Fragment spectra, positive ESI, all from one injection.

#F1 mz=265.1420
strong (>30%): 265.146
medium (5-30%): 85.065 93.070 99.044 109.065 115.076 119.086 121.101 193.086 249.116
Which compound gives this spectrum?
Small ions: 121.101 C9H13+, 119.086 C9H11+, 115.076 C6H11O2+, 109.065 C7H9O+, 99.044 C5H7O2+, 93.070 C7H9+, 85.065 C5H9O+. Elutes at 2.4 min.

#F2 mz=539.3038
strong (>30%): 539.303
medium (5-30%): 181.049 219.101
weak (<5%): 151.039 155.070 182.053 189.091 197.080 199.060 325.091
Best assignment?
Tentatively COCCOCCOCCOCCOCCOCCOCCOCCOCCOCCOCCO (C23H48O12, [M+Na]+). Class: Organooxygen compounds. Another ion of the same compound would help confirm this. Elutes at 2.6 min.
Peak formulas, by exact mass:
151.039 C8H7O3+
155.070 C8H11O3+
181.049 C9H9O4+
189.091 C12H13O2+
197.080 C10H13O4+
199.060 C9H11O5+
219.101 C13H15O3+
539.303 precursor

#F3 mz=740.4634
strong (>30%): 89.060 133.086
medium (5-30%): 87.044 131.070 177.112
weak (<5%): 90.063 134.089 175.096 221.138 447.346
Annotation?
Likely HO-PEG16-OH, OCCOCCOCCOCCOCCOCCOCCOCCOCCOCCOCCOCCOCCOCCOCCOCCO (C32H66O17, [M+NH4]+). Class: Organooxygen compounds. Elutes at 2.7 min.
Possible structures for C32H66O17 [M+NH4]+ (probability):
0.84 HO-PEG16-OH, OCCOCCOCCOCCOCCOCCOCCOCCOCCOCCOCCOCCOCCOCCOCCOCCO
0.16 none of these
Peak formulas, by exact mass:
87.044 C4H7O2+
89.060 C4H9O2+ (piece *CCOCCO)
131.070 C6H11O3+
133.086 C6H13O3+ (piece *CCOCCOCCO)
177.112 C8H17O4+ (piece *CCOCCOCCOCCO)

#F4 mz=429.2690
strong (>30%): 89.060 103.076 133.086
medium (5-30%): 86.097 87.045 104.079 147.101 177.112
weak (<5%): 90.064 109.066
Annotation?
Likely nonaethylene glycol monomethyl ether, COCCOCCOCCOCCOCCOCCOCCOCCOCCO (C19H40O10, [M+H]+). Class: Organooxygen compounds. Elutes at 2.4 min.
Possible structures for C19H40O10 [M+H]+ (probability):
0.76 nonaethylene glycol monomethyl ether, COCCOCCOCCOCCOCCOCCOCCOCCOCCO
0.24 none of these
Peak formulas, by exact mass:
87.045 C4H7O2+
89.060 C4H9O2+
103.076 C5H11O2+ (piece *CCOCCOC)
133.086 C6H13O3+
147.101 C7H15O3+ (piece *CCOCCOCCOC)
177.112 C8H17O4+

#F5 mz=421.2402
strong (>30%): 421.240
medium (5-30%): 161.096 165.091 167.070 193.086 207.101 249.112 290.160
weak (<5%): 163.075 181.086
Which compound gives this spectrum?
Ion C18H38NaO9+, likely [M+Na]+ of C18H38O9; structure open. Class: Organooxygen compounds. Another ion of the same compound would help confirm this. Elutes at 2.5 min.
Peak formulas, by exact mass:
161.096 C11H13O+
163.075 C10H11O2+
165.091 C10H13O2+
167.070 C9H11O3+
181.086 C10H13O3+
193.086 C11H13O3+
207.101 C12H15O3+
421.240 precursor

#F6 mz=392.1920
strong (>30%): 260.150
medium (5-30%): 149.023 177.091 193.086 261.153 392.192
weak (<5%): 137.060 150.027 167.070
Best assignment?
Probably not a sample metabolite as such: magnesium adduct ion, MgC16H33N2O5Cl+. Elutes at 2.5 min.

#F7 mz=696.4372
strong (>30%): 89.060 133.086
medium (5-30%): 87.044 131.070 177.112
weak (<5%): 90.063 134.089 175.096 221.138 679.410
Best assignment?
Likely HO-PEG15-OH, OCCOCCOCCOCCOCCOCCOCCOCCOCCOCCOCCOCCOCCOCCOCCO (C30H62O16, [M+NH4]+). Class: Organooxygen compounds. Elutes at 2.6 min.
Possible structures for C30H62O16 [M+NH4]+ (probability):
0.89 HO-PEG15-OH, OCCOCCOCCOCCOCCOCCOCCOCCOCCOCCOCCOCCOCCOCCOCCO
0.11 none of these
Peak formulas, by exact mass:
87.044 C4H7O2+
89.060 C4H9O2+ (piece *CCOCCO)
131.070 C6H11O3+
133.086 C6H13O3+ (piece *CCOCCOCCO)
177.112 C8H17O4+ (piece *CCOCCOCCOCCO)

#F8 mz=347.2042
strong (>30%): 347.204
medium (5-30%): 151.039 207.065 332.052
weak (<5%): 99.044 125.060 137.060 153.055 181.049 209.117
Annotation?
Ion C15H32NaO7+, likely [M+Na]+ of C15H32O7; structure open. Another ion of the same compound would help confirm this. Elutes at 2.5 min.
Peak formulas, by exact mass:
99.044 C5H7O2+
125.060 C7H9O2+
137.060 C8H9O2+
153.055 C8H9O3+
209.117 C12H17O3+
347.204 precursor

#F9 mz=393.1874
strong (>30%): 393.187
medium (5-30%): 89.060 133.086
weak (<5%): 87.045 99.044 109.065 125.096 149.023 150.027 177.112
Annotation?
Tentative composition C19H30NaO7+. This scan alone may not settle the call. Elutes at 2.7 min.
Peak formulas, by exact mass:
87.045 C4H7O2+
89.060 C4H9O2+
99.044 C5H7O2+
109.065 C7H9O+
125.096 C8H13O+
133.086 C6H13O3+
149.023 C8H5O3+
177.112 C8H17O4+
393.187 precursor

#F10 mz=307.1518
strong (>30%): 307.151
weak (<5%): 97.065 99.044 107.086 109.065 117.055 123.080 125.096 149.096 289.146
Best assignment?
Ion C15H24NaO5+, likely [M+Na]+ of C15H24O5; structure open. Elutes at 2.7 min.
Peak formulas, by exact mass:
97.065 C6H9O+
99.044 C5H7O2+
107.086 C8H11+
109.065 C7H9O+
117.055 C5H9O3+
123.080 C8H11O+
125.096 C8H13O+
149.096 C10H13O+
307.151 precursor

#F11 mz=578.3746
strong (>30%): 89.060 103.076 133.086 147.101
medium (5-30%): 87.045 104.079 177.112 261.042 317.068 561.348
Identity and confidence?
Likely COCCOCCOCCOCCOCCOCCOCCOCCOCCOCCOCCOCCO (C25H52O13, [M+NH4]+). Class: Organooxygen compounds. Elutes at 2.7 min.
Possible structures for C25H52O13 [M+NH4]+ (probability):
0.70 COCCOCCOCCOCCOCCOCCOCCOCCOCCOCCOCCOCCO
0.30 none of these
Peak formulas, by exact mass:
87.045 C4H7O2+
89.060 C4H9O2+
103.076 C5H11O2+ (piece *CCOCCOC)
133.086 C6H13O3+
147.101 C7H15O3+ (piece *CCOCCOCCOC)
177.112 C8H17O4+
561.348 C25H53O13+

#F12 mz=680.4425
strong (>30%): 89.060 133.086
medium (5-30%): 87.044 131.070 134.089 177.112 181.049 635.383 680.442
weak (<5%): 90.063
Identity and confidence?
Ion C30H66NO15+, likely [M+NH4]+ of C30H62O15; structure open. Class: Organooxygen compounds. Elutes at 2.6 min.
Possible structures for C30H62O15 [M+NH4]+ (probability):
0.43 CCOCCOCCOCCOCCOCCOCCOCCOCCOCCOCCOCCOCCOCCOCCO
0.17 OCCOCCOCCOCCOCCOCCOCCCCOCCOCCOCCOCCOCCOCCOCCO
0.40 none of these
Peak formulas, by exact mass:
87.044 C4H7O2+
89.060 C4H9O2+
131.070 C6H11O3+
133.086 C6H13O3+
177.112 C8H17O4+
181.049 C9H9O4+
635.383 C28H59O15+
680.442 precursor

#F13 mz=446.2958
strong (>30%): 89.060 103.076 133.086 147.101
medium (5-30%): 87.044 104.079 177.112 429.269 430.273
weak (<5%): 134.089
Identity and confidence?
Likely nonaethylene glycol monomethyl ether, COCCOCCOCCOCCOCCOCCOCCOCCOCCO (C19H40O10, [M+NH4]+). Class: Organooxygen compounds. Elutes at 2.4 min.
Possible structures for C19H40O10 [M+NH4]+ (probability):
0.73 nonaethylene glycol monomethyl ether, COCCOCCOCCOCCOCCOCCOCCOCCOCCO
0.27 none of these
Peak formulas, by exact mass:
87.044 C4H7O2+
89.060 C4H9O2+
103.076 C5H11O2+ (piece *CCOCCOC)
133.086 C6H13O3+
147.101 C7H15O3+ (piece *CCOCCOCCOC)
177.112 C8H17O4+
429.269 C19H41O10+

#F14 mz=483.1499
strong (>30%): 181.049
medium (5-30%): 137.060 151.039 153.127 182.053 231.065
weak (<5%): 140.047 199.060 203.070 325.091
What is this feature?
[M+H]+ of C22H26O12; a weak lead is 4-Hydroxy-2-methoxyphenol 1-O-(6-O-syringoyl)glucoside, COc1cc(O)ccc1OC1OC(COC(=O)c2cc(OC)c(O)c(OC)c2)C(O)C(O)C1O or something close to it. Class: Tannins. Elutes at 2.5 min.
Possible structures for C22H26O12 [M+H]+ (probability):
0.13 COc1cc(OC2OC(COC(=O)c3cc(OC)c(O)c(OC)c3)C(O)C(O)C2O)ccc1O
0.07 4-Hydroxy-2-methoxyphenol 1-O-(6-O-syringoyl)glucoside, COc1cc(O)ccc1OC1OC(COC(=O)c2cc(OC)c(O)c(OC)c2)C(O)C(O)C1O
0.80 none of these
Peak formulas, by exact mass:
137.060 C8H9O2+
151.039 C8H7O3+
153.127 C10H17O+
181.049 C9H9O4+
231.065 C13H11O4+

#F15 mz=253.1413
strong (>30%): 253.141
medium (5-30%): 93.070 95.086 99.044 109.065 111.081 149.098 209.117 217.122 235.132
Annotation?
Tentative composition C12H22NaO4+. The call may need more than this one scan. Elutes at 2.7 min.
Peak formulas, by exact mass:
93.070 C7H9+
95.086 C7H11+
99.044 C5H7O2+
109.065 C7H9O+
111.081 C7H11O+
253.141 precursor

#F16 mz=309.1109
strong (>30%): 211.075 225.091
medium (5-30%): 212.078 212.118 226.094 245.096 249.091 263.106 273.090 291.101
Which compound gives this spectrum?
Tentative composition C19H17O4+. Elutes at 2.4 min.
Possible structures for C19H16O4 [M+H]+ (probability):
0.07 O=C1C=Cc2ccc(O)c(c2)-c2cc(ccc2O)CCC(=O)C1 (in silico)
0.04 O=C1C=CC(=O)Cc2ccc(O)c(c2)-c2cc(ccc2O)CC1 (in silico)
0.89 none of these
Peak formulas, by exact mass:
211.075 C14H11O2+
225.091 C15H13O2+
245.096 C18H13O+
249.091 C17H13O2+
263.106 C18H15O2+
273.090 C19H13O2+
291.101 C19H15O3+

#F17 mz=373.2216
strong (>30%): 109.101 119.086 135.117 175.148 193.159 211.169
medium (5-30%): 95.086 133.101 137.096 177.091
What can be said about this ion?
Ion C19H33O7+, likely [M+H]+ of C19H32O7; structure open. Class: Fatty Acyls. Elutes at 2.7 min.
Possible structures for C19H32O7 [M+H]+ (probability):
0.12 CC1=CC(=O)CC(C)(C)C1CCC(C)OC1OC(CO)C(O)C(O)C1O
0.88 none of these
Peak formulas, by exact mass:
95.086 C7H11+
109.101 C8H13+
119.086 C9H11+
133.101 C10H13+
135.117 C10H15+
137.096 C9H13O+
175.148 C13H19+
177.091 C11H13O2+
193.159 C13H21O+
211.169 C13H23O2+

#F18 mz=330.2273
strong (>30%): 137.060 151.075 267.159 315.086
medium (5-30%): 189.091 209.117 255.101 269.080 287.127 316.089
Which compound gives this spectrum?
Ion C17H32NO5+, likely [M+NH4]+ of C17H28O5; structure open. Much of the strong signal is not assigned to this ion. Elutes at 2.7 min.

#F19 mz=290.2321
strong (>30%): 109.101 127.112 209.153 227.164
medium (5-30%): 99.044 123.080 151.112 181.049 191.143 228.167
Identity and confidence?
Ion C15H32NO4+, likely [M+NH4]+ of C15H28O4; structure open. Elutes at 2.5 min.
Peak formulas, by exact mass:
99.044 C5H7O2+
109.101 C8H13+
123.080 C8H11O+
127.112 C8H15O+
151.112 C10H15O+
191.143 C13H19O+
209.153 C13H21O2+
227.164 C13H23O3+

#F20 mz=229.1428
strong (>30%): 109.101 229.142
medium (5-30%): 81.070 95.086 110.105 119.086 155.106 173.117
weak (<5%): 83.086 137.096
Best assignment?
Formula candidates: C12H21O4+, score 0.80. Top candidate: [M+H]+ of C12H20O4. If C12H21O4+: assigned ions: 173.117 C9H17O3+, 155.106 C9H15O2+, 137.096 C9H13O+, 119.086 C9H11+, 109.101 C8H13+, 95.086 C7H11+, 83.086 C6H11+, 81.070 C6H9+. Elutes at 2.8 min.

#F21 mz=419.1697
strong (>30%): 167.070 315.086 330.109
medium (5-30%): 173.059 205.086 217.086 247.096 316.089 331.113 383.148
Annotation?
[M+H]+ of C22H26O8; probably syringaresinol, COc1cc(C2OCC3C(c4cc(OC)c(O)c(OC)c4)OCC23)cc(OC)c1O or a near isomer. Elutes at 2.7 min.
Possible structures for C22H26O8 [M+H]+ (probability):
0.44 syringaresinol, COc1cc(C2OCC3C(c4cc(OC)c(O)c(OC)c4)OCC23)cc(OC)c1O
0.56 none of these
Peak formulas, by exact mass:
167.070 C9H11O3+
173.059 C11H9O2+
205.086 C12H13O3+
217.086 C13H13O3+
247.096 C14H15O4+
315.086 C17H15O6+
330.109 C18H18O6+•
383.148 C22H23O6+

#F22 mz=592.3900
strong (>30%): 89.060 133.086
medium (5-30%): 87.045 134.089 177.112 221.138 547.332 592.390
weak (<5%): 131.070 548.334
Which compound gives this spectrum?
Ion C26H58NO13+, likely [M+NH4]+ of C26H54O13; structure open. Class: Organooxygen compounds. Elutes at 2.4 min.
Possible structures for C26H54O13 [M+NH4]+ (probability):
0.43 CCOCCOCCOCCOCCOCCOCCOCCOCCOCCOCCOCCOCCO
0.05 OCCOCCOCCOCCOCCOCCCCOCCOCCOCCOCCOCCOCCO
0.52 none of these
Peak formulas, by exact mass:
87.045 C4H7O2+
89.060 C4H9O2+
131.070 C6H11O3+
133.086 C6H13O3+
177.112 C8H17O4+
221.138 C10H21O5+
547.332 C24H51O13+
592.390 precursor

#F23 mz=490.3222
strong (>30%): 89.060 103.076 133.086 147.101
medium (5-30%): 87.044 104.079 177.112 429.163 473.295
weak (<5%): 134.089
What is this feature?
Likely COCCOCCOCCOCCOCCOCCOCCOCCOCCOCCO (C21H44O11, [M+NH4]+). Class: Organooxygen compounds. Elutes at 2.5 min.
Possible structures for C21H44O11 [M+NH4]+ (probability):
0.75 COCCOCCOCCOCCOCCOCCOCCOCCOCCOCCO
0.25 none of these
Peak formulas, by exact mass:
87.044 C4H7O2+
89.060 C4H9O2+
103.076 C5H11O2+ (piece *CCOCCOC)
133.086 C6H13O3+
147.101 C7H15O3+ (piece *CCOCCOCCOC)
177.112 C8H17O4+
473.295 C21H45O11+

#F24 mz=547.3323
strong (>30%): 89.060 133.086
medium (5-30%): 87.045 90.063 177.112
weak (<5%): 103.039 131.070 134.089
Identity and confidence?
Likely dodecaethylene glycol, OCCOCCOCCOCCOCCOCCOCCOCCOCCOCCOCCOCCO (C24H50O13, [M+H]+). Class: Organooxygen compounds. Elutes at 2.4 min.
Possible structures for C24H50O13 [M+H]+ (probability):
0.84 dodecaethylene glycol, OCCOCCOCCOCCOCCOCCOCCOCCOCCOCCOCCOCCO
0.16 none of these
Peak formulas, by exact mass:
87.045 C4H7O2+
89.060 C4H9O2+ (piece *CCOCCO)
103.039 C4H7O3+
133.086 C6H13O3+ (piece *CCOCCOCCO)
177.112 C8H17O4+ (piece *CCOCCOCCOCCO)

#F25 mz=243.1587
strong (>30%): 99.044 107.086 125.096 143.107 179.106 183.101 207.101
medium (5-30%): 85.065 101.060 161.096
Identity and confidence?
Small ions: 125.096 C8H13O+, 107.086 C8H11+, 101.060 C5H9O2+, 99.044 C5H7O2+, 85.065 C5H9O+. Elutes at 2.5 min.

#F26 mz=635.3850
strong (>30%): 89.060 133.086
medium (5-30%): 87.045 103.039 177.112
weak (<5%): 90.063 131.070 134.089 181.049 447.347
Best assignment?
Likely HO-PEG14-OH, OCCOCCOCCOCCOCCOCCOCCOCCOCCOCCOCCOCCOCCOCCO (C28H58O15, [M+H]+). Class: Organooxygen compounds. Elutes at 2.6 min.
Possible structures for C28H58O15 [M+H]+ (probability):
0.83 HO-PEG14-OH, OCCOCCOCCOCCOCCOCCOCCOCCOCCOCCOCCOCCOCCOCCO
0.17 none of these
Peak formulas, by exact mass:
87.045 C4H7O2+
89.060 C4H9O2+ (piece *CCOCCO)
103.039 C4H7O3+
131.070 C6H11O3+
133.086 C6H13O3+ (piece *CCOCCOCCO)
177.112 C8H17O4+ (piece *CCOCCOCCOCCO)
181.049 C9H9O4+

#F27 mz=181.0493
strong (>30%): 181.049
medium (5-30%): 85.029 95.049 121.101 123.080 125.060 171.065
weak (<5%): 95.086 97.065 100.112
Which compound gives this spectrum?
Ion formula C9H9O4+; adduct and structure open. May be an in-source fragment. Elutes at 2.6 min.

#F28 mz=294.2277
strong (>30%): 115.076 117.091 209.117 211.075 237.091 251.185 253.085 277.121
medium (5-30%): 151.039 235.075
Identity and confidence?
Tentative composition C14H32NO5+. Elutes at 2.4 min.
Peak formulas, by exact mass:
115.076 C6H11O2+
117.091 C6H13O2+
251.185 C12H27O5+

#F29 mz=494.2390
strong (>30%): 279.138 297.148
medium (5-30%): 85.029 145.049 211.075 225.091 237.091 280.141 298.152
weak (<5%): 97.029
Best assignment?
Ion C25H36NO9+, likely [M+NH4]+ of C25H32O9; structure open. Elutes at 2.4 min.

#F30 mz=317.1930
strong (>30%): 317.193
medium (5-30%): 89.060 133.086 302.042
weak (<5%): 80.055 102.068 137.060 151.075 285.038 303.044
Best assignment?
Ion C14H30NaO6+, likely [M+Na]+ of C14H30O6; structure open. Another ion of the same compound would help confirm this. Elutes at 2.6 min.
Peak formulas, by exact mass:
89.060 C4H9O2+
133.086 C6H13O3+
137.060 C8H9O2+
151.075 C9H11O2+
317.193 precursor

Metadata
Listed for the study as a whole: Homo sapiens, environmental samples
Mass spectrometer: Orbitrap (Q-Exactive)
Preparation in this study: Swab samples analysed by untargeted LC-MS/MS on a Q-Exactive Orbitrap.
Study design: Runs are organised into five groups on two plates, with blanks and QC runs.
Material: swab
Repository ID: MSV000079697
